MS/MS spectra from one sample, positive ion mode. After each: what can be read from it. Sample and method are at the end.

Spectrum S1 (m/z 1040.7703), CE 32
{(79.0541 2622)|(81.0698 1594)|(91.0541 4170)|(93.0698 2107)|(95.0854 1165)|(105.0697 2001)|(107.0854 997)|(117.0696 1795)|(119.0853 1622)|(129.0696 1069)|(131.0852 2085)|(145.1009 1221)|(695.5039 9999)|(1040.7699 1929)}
Tentative composition C69H102NO6+. Retention 9.5 min.
Peak assignments: 1040.7699: C69H102NO6+ (precursor); 695.5039: C47H67O4+; 145.1009: C11H13+; 131.0852: C10H11+; 129.0696: C10H9+; 119.0853: C9H11+; 117.0696: C9H9+; 107.0854: C8H11+; 105.0697: C8H9+; 95.0854: C7H11+; 93.0698: C7H9+; 91.0541: C7H7+; 81.0698: C6H9+; 79.0541: C6H7+

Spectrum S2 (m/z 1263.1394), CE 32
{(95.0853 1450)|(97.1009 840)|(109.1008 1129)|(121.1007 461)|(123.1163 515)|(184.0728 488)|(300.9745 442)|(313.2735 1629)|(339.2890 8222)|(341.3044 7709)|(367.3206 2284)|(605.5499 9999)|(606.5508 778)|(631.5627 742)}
Composition C78H152NO10+; not identified further. Another ion of the same compound would help confirm this. (p = 0.98). Retention 9.4 min.
Peak assignments: 367.3206: C23H43O3+; 341.3044: C21H41O3+; 339.2890: C21H39O3+; 313.2735: C19H37O3+; 109.1008: C8H13+; 97.1009: C7H13+; 95.0853: C7H11+

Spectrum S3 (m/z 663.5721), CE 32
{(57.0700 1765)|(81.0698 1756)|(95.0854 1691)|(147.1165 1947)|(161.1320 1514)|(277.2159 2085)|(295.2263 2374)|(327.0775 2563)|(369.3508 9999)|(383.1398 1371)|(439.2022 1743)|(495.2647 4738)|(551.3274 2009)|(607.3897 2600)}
Tentative composition C45H75O3+. (p = 0.58). Retention 9.6 min.
Peak assignments: 369.3508: C27H45+; 295.2263: C18H31O3+; 277.2159: C18H29O2+; 161.1320: C12H17+; 147.1165: C11H15+; 95.0854: C7H11+; 81.0698: C6H9+; 57.0700: C4H9+

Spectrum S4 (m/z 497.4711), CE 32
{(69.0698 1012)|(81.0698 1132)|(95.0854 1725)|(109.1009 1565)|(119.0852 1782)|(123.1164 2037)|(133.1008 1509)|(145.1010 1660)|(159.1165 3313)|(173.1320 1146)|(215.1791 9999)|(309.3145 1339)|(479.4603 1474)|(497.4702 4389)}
Tentative composition C35H61O+. (p = 0.62). Retention 9.5 min.
Peak assignments: 497.4702: C35H61O+ (precursor); 479.4603: C35H59+ (loss of H2O); 309.3145: C21H41O+; 215.1791: C16H23+; 173.1320: C13H17+; 159.1165: C12H15+; 145.1010: C11H13+; 133.1008: C10H13+; 119.0852: C9H11+; 109.1009: C8H13+; 95.0854: C7H11+; 81.0698: C6H9+; 69.0698: C5H9+

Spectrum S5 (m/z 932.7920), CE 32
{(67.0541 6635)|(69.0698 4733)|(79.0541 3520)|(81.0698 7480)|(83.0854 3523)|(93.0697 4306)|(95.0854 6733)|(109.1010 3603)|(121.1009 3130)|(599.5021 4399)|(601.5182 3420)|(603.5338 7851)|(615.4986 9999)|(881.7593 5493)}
Tentative composition C57H106NO8+. Retention 9.4 min.
Peak assignments: 615.4986: C39H67O5+; 603.5338: C39H71O4+; 601.5182: C39H69O4+; 599.5021: C39H67O4+; 109.1010: C8H13+; 95.0854: C7H11+; 93.0697: C7H9+; 83.0854: C6H11+; 81.0698: C6H9+; 79.0541: C6H7+; 69.0698: C5H9+; 67.0541: C5H7+

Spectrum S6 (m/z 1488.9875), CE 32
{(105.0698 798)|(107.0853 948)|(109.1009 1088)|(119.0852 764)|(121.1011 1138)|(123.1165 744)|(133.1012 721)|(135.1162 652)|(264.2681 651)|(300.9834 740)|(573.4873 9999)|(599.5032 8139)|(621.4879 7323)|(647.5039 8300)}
Tentative composition C83H144NO17P2+. Some main peaks are unassigned, so the spectrum may be mixed. Retention 9.5 min.

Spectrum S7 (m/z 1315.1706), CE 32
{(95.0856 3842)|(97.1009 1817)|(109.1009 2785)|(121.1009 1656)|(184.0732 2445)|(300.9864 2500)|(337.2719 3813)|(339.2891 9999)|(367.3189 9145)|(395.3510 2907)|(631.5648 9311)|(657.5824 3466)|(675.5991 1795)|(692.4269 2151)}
Tentative composition C82H156NO10+. Retention 9.4 min.
Peak assignments: 395.3510: C25H47O3+; 367.3189: C23H43O3+; 339.2891: C21H39O3+; 337.2719: C21H37O3+; 184.0732: C9H12O4+•; 109.1009: C8H13+; 97.1009: C7H13+; 95.0856: C7H11+

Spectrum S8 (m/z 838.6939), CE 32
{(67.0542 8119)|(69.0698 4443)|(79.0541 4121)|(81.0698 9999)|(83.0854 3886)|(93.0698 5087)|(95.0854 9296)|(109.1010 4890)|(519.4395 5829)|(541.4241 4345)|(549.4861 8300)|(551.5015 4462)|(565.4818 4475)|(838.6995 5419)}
Small ions: 109.1010 C8H13+, 95.0854 C7H11+, 93.0698 C7H9+, 83.0854 C6H11+, 81.0698 C6H9+, 79.0541 C6H7+, 69.0698 C5H9+, 67.0542 C5H7+. Retention 9.5 min.

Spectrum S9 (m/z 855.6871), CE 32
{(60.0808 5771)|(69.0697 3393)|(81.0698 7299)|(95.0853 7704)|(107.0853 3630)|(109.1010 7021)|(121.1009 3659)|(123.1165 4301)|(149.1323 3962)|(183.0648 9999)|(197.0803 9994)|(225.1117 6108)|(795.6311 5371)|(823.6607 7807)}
Neutral losses: CH4O to 823.6607. Small ions: 149.1323 C11H17+, 109.1010 C8H13+, 107.0853 C8H11+, 95.0853 C7H11+, 81.0698 C6H9+, 69.0697 C5H9+, 60.0808 C3H10N+. Retention 9.6 min.

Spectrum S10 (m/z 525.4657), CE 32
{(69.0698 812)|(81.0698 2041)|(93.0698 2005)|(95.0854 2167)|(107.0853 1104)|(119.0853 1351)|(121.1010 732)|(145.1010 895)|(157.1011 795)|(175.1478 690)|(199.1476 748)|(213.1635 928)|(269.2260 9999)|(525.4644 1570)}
[M+H]+ of C36H60O2; a weak lead is VAE 16:0, CCCCCCCCCCCCCCCC(=O)OCC=C(C)C=CC=C(C)C=CC1=C(C)CCCC1(C)C or something close to it. Likely class: Prenol lipids. (p = 0.60). Retention 9.5 min.
Structure candidates for C36H60O2 [M+H]+, most likely first: VAE 16:0, CCCCCCCCCCCCCCCC(=O)OCC=C(C)C=CC=C(C)C=CC1=C(C)CCCC1(C)C: 0.60; C=CC(C)=CC=CC(C)=CC=C1C(C)CC(OC(=O)CCCCCCCCCCCCCCC)CC1(C)C (in silico): 0.05; CC=C(C)C=CC=C(C)C=CC1=C(C)CCC(OC(=O)CCCCCCCCCCCCCCC)C1(C)C: 0.03; not listed: 0.32
Peak assignments: 525.4644: C36H61O2+ (precursor); 269.2260: C20H29+; 213.1635: C16H21+; 199.1476: C15H19+; 175.1478: C13H19+; 157.1011: C12H13+; 145.1010: C11H13+; 119.0853: C9H11+; 107.0853: C8H11+; 95.0854: C7H11+; 93.0698: C7H9+; 81.0698: C6H9+; 69.0698: C5H9+

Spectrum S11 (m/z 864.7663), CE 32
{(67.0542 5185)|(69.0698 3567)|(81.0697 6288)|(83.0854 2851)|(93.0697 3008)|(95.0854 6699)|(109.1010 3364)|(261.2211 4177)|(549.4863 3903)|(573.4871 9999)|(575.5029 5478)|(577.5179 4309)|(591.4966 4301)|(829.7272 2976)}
Tentative composition C53H102NO7+. (p = 0.61). Retention 9.5 min.
Peak assignments: 829.7272: C53H97O6+ (loss of H2O + NH3); 591.4966: C37H67O5+; 577.5179: C37H69O4+; 575.5029: C37H67O4+; 549.4863: C35H65O4+; 261.2211: C18H29O+; 109.1010: C8H13+; 95.0854: C7H11+; 93.0697: C7H9+; 83.0854: C6H11+; 81.0697: C6H9+; 69.0698: C5H9+; 67.0542: C5H7+

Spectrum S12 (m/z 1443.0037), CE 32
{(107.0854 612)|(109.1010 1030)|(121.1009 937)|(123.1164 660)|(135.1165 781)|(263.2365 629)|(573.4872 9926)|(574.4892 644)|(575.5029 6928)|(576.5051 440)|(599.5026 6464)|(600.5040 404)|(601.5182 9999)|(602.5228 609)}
Composition C79H146NO17P2+; not identified further. Some main peaks are unassigned, so the spectrum may be mixed. Retention 9.6 min.

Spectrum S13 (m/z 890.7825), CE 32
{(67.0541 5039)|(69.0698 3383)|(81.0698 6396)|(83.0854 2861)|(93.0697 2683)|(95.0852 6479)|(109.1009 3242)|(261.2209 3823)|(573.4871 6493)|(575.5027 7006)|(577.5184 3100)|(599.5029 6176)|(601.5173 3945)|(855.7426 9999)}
C55H104NO7+; most likely C55H100O7 as [M+NH4]+. No structure assigned. (p = 0.90). Retention 9.5 min.
Peak assignments: 855.7426: C55H99O6+ (loss of H2O + NH3); 601.5173: C39H69O4+; 577.5184: C37H69O4+; 575.5027: C37H67O4+; 573.4871: C37H65O4+; 261.2209: C18H29O+; 109.1009: C8H13+; 95.0852: C7H11+; 93.0697: C7H9+; 83.0854: C6H11+; 81.0698: C6H9+; 69.0698: C5H9+; 67.0541: C5H7+

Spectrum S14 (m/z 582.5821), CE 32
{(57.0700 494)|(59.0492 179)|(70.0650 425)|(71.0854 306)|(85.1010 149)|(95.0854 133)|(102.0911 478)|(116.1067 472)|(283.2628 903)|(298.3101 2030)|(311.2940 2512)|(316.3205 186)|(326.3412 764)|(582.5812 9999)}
Formula candidates: C37H76NO3+ (score 0.83, explains 100%). If C37H76NO3+: fragment formulas: 326.3412 C21H44NO+, 316.3205 C19H42NO2+, 311.2940 C20H39O2+, 298.3101 C19H40NO+, 283.2628 C18H35O2+, 116.1067 C6H14NO+, 102.0911 C5H12NO+, 95.0854 C7H11+, 85.1010 C6H13+, 71.0854 C5H11+, 70.0650 C4H8N+, 59.0492 C3H7O+, 57.0700 C4H9+. Retention 9.4 min.

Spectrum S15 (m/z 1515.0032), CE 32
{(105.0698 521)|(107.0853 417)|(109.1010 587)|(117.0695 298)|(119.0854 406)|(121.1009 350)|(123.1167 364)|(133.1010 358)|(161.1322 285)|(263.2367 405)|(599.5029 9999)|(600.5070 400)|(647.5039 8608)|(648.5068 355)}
Tentative composition C85H146NO17P2+. Some main peaks are unassigned, so the spectrum may be mixed. Retention 9.4 min.

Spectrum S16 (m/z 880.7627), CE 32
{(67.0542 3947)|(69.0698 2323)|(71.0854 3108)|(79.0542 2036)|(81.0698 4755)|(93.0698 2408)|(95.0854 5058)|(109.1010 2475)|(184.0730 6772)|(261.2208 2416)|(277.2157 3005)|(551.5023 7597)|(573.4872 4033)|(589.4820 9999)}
Small ions: 109.1010 C8H13+, 95.0854 C7H11+, 93.0698 C7H9+, 81.0698 C6H9+, 79.0542 C6H7+, 71.0854 C5H11+, 69.0698 C5H9+, 67.0542 C5H7+. Retention 9.4 min.

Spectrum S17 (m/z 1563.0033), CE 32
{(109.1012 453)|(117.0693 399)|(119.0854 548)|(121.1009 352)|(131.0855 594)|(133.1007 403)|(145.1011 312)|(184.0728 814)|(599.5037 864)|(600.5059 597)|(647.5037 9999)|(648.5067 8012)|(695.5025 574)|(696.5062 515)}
Tentative composition C89H146NO17P2+. Some main peaks are unassigned, so the spectrum may be mixed. Retention 9.4 min.

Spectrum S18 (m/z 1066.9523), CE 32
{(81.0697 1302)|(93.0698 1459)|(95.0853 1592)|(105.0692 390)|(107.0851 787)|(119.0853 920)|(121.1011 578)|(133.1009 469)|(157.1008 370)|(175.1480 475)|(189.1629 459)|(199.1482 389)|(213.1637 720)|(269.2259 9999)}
[2M+NH4]+ of C36H60O2; a weak lead is VAE 16:0, CCCCCCCCCCCCCCCC(=O)OCC=C(C)C=CC=C(C)C=CC1=C(C)CCCC1(C)C or something close to it. Another ion of the same compound would help confirm this. (p = 0.56). Retention 9.5 min.
Peak assignments: 269.2259: C20H29+; 213.1637: C16H21+; 189.1629: C14H21+; 175.1480: C13H19+; 133.1009: C10H13+; 119.0853: C9H11+; 107.0851: C8H11+; 95.0853: C7H11+; 93.0698: C7H9+; 81.0697: C6H9+

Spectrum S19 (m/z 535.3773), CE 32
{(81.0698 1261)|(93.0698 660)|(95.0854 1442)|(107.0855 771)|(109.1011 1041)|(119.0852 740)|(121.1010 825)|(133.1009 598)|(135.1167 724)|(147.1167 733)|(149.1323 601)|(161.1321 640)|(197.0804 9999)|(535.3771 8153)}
Tentative composition C35H51O4+. (p = 0.59). Retention 9.6 min.
Peak assignments: 535.3771: C35H51O4+ (precursor); 197.0804: C10H13O4+; 161.1321: C12H17+; 149.1323: C11H17+; 147.1167: C11H15+; 135.1167: C10H15+; 133.1009: C10H13+; 119.0852: C9H11+; 109.1011: C8H13+; 107.0855: C8H11+; 95.0854: C7H11+; 93.0698: C7H9+; 81.0698: C6H9+

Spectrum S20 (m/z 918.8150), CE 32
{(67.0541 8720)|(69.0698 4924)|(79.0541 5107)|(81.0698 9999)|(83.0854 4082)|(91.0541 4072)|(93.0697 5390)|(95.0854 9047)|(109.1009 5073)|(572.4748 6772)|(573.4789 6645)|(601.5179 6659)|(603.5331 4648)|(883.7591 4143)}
C57H108NO7+; most likely C57H104O7 as [M+NH4]+. No structure assigned. (p = 0.76) The spectrum may be mixed. Retention 9.6 min.
Peak assignments: 603.5331: C39H71O4+; 601.5179: C39H69O4+; 109.1009: C8H13+; 95.0854: C7H11+; 93.0697: C7H9+; 91.0541: C7H7+; 83.0854: C6H11+; 81.0698: C6H9+; 79.0541: C6H7+; 69.0698: C5H9+; 67.0541: C5H7+

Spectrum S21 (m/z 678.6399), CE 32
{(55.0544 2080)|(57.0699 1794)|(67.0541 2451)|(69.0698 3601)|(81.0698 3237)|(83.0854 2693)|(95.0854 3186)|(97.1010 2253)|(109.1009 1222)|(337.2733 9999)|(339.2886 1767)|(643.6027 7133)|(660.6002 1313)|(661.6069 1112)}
C43H84NO4+; most likely C43H80O4 as [M+NH4]+. No structure assigned. (p = 1.00). Retention 9.5 min.
Peak assignments: 660.6002: C43H80O4+•; 643.6027: C43H79O3+ (loss of H2O + NH3); 339.2886: C21H39O3+; 337.2733: C21H37O3+; 109.1009: C8H13+; 97.1010: C7H13+; 95.0854: C7H11+; 83.0854: C6H11+; 81.0698: C6H9+; 69.0698: C5H9+; 67.0541: C5H7+; 57.0699: C4H9+; 55.0544: C4H7+

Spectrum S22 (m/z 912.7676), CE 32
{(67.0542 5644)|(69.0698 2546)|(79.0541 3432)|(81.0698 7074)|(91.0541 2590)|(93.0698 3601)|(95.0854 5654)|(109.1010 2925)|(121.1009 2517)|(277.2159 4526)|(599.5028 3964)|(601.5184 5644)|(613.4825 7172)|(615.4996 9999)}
Tentative composition C57H102NO7+. Retention 9.4 min.
Peak assignments: 615.4996: C39H67O5+; 613.4825: C39H65O5+; 601.5184: C39H69O4+; 599.5028: C39H67O4+; 277.2159: C18H29O2+; 109.1010: C8H13+; 95.0854: C7H11+; 93.0698: C7H9+; 91.0541: C7H7+; 81.0698: C6H9+; 79.0541: C6H7+; 69.0698: C5H9+; 67.0542: C5H7+

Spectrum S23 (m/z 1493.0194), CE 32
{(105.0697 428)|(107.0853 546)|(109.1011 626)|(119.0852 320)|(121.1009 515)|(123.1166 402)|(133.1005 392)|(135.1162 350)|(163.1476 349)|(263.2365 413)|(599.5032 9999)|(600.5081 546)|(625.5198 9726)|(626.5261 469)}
Tentative composition C83H148NO17P2+. Some main peaks are unassigned, so the spectrum may be mixed. Retention 9.6 min.

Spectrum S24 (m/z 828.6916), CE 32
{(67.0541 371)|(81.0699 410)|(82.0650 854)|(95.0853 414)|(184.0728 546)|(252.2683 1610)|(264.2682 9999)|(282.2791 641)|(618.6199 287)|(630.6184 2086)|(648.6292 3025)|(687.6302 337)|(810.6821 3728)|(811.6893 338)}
C48H94NO9+; most likely C48H93NO9 as [M+H]+. No structure assigned. (p = 0.97). Retention 9.4 min.
Peak assignments: 810.6821: C48H92NO8+ (loss of H2O); 648.6292: C42H82NO3+; 630.6184: C42H80NO2+; 282.2791: C18H36NO+; 264.2682: C18H34N+; 252.2683: C17H34N+; 95.0853: C7H11+; 82.0650: C5H8N+; 81.0699: C6H9+

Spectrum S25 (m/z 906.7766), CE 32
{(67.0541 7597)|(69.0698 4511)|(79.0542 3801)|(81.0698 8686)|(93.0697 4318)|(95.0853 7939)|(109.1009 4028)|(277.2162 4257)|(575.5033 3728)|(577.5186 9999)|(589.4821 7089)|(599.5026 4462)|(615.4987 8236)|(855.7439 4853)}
Tentative composition C55H104NO8+. Retention 9.4 min.
Peak assignments: 589.4821: C37H65O5+; 577.5186: C37H69O4+; 575.5033: C37H67O4+; 277.2162: C18H29O2+; 109.1009: C8H13+; 95.0853: C7H11+; 93.0697: C7H9+; 81.0698: C6H9+; 79.0542: C6H7+; 69.0698: C5H9+; 67.0541: C5H7+

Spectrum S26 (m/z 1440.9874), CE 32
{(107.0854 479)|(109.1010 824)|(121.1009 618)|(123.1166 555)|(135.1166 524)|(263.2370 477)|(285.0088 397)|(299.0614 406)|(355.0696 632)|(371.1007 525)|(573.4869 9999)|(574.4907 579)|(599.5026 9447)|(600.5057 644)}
Tentative composition C79H144NO17P2+. Some main peaks are unassigned, so the spectrum may be mixed. Retention 9.5 min.

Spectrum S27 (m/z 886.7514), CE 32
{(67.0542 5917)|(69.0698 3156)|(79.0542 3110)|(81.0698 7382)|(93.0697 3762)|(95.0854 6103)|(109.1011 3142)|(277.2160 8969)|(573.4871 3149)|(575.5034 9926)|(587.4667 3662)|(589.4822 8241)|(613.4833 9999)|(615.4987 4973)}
Tentative composition C55H100NO7+. Retention 9.4 min.
Peak assignments: 615.4987: C39H67O5+; 613.4833: C39H65O5+; 589.4822: C37H65O5+; 587.4667: C37H63O5+; 575.5034: C37H67O4+; 573.4871: C37H65O4+; 277.2160: C18H29O2+; 109.1011: C8H13+; 95.0854: C7H11+; 93.0697: C7H9+; 81.0698: C6H9+; 79.0542: C6H7+; 69.0698: C5H9+; 67.0542: C5H7+

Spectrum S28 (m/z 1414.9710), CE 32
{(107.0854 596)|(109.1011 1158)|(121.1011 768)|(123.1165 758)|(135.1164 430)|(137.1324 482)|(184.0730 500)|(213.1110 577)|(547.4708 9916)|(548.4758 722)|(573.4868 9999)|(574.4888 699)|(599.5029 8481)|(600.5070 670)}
Tentative composition C77H142NO17P2+. Some main peaks are unassigned, so the spectrum may be mixed. Retention 9.5 min.

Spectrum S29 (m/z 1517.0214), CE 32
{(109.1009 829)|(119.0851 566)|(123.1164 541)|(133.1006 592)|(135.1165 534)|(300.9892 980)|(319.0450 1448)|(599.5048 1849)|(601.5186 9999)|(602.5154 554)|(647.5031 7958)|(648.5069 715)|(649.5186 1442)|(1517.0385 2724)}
Tentative composition C85H148NO17P2+. Some main peaks are unassigned, so the spectrum may be mixed. Retention 9.6 min.

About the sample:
Organism or sample type: Mus musculus
Instrument: Thermo Q Exactive HF hybrid Orbitrap
Sample: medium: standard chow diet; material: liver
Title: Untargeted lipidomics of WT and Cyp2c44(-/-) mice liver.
